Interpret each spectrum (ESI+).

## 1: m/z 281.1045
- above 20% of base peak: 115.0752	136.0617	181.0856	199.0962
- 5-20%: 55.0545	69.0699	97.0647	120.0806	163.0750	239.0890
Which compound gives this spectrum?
Ion formula probably C14H18ClN2O2+. The call may need more than this one scan. RT 0.4 min.

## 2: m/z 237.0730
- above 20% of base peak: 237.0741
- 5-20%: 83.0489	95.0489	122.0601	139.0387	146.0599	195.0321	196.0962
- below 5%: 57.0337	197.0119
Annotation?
Ion formula probably C10H14NaO5+. This scan alone may not settle the call. RT 0.4 min.

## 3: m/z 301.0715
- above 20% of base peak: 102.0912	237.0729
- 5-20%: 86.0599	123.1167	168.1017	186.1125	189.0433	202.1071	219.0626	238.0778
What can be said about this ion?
Fragments with one fitting formula: 168.1017 C9H14NO2+, 102.0912 C5H12NO+, 86.0599 C4H8NO+. RT 0.5 min.

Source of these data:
Organism or sample type: Alternaria
Acquired on: Q Exactive
Preparation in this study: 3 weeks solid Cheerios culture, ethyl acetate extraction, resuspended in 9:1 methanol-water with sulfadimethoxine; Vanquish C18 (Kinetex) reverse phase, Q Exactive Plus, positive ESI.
Material: fungal culture extract
Method: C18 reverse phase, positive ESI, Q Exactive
Extract: ethyl acetate
Time: 3 weeks
Dataset: Chemical and Genetic Fungal Diversity
Tags: LCMS, ALTERNARIA
Repository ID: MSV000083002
